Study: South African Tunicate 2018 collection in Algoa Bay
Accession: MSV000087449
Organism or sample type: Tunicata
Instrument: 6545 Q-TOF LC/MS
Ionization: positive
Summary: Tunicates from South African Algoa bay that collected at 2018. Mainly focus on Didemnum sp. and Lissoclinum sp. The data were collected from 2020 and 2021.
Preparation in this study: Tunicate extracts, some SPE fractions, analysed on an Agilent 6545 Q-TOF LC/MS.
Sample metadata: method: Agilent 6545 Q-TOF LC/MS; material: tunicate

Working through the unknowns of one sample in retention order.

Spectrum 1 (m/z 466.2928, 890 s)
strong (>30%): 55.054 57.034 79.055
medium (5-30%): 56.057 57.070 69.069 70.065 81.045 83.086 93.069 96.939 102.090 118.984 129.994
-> Tentatively the lipid LPE 17:1 (C22H44NO7P, [M+H]+).

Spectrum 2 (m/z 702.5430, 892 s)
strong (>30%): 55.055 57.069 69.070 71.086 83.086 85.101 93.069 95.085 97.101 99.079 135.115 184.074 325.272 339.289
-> Likely the lipid PE O-34:2 (C39H76NO7P, [M+H]+).

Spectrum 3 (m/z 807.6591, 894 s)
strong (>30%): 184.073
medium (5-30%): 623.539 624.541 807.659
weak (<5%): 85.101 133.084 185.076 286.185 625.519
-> Likely the lipid PC 36:0 (C44H88NO8P, [M+NH4]+).

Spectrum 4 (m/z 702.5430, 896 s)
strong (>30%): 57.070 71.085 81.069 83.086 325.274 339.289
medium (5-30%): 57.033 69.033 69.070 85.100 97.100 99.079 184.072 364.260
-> Best ion formula, uncertain: C39H77NO7P+. Likely class: Glycerophospholipids.

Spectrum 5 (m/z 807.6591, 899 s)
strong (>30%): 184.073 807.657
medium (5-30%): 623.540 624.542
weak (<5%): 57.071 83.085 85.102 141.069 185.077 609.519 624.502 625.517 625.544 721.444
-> Likely the lipid PC 36:0 (C44H88NO8P, [M+NH4]+).

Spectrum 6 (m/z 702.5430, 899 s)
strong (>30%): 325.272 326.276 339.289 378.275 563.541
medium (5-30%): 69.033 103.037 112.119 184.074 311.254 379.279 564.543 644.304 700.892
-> Ion formula C39H77NO7P+; adduct and structure open. Likely class: Glycerophospholipids. This scan alone may not settle the call.

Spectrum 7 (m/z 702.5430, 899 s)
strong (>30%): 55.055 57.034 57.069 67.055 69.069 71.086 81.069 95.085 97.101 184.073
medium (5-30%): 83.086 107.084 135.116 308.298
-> Best ion formula, uncertain: C39H77NO7P+.

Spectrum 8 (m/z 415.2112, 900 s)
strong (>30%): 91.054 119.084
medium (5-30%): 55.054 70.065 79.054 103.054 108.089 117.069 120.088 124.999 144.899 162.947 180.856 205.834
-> By mass alone: 103.054 C8H7+, 91.054 C7H7+, 55.054 C4H7+. No formula scored well. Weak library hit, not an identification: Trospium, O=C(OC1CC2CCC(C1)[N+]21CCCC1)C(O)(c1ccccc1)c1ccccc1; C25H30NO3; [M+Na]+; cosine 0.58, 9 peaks.

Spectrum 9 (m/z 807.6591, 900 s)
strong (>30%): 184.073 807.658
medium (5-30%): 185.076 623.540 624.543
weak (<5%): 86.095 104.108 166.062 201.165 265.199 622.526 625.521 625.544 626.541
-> Likely the lipid PC 36:0 (C44H88NO8P, [M+NH4]+).

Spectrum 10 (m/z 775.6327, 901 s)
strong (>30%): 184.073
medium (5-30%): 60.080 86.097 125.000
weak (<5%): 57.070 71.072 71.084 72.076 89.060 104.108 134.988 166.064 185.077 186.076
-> Likely the lipid SM 38:1;O3 (C43H88N2O7P, [M]+).

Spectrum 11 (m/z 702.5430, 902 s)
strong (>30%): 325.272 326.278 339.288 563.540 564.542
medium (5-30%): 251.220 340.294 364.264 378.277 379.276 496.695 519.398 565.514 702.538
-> C39H77NO7P+; most likely C39H76NO7P as [M+H]+. No structure assigned.

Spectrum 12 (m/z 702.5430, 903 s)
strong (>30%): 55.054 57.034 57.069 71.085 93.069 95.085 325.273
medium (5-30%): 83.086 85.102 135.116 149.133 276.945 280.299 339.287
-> Best ion formula, uncertain: C39H77NO7P+.

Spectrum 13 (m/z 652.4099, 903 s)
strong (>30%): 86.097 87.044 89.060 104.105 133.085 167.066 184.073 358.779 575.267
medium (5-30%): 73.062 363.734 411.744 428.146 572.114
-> By mass alone: 89.060 C4H9O2+, 87.044 C4H7O2+, 86.097 C5H12N+. No formula scored well. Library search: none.

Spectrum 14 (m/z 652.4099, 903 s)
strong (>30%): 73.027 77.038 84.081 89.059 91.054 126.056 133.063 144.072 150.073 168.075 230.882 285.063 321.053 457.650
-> Best ion formula, uncertain: C28H62NO15+. This scan alone may not settle the call.

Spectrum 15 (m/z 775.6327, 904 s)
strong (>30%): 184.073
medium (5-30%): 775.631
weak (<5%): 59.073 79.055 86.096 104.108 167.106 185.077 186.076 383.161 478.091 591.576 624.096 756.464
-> Likely the lipid SM 38:1;O3 (C43H88N2O7P, [M]+).
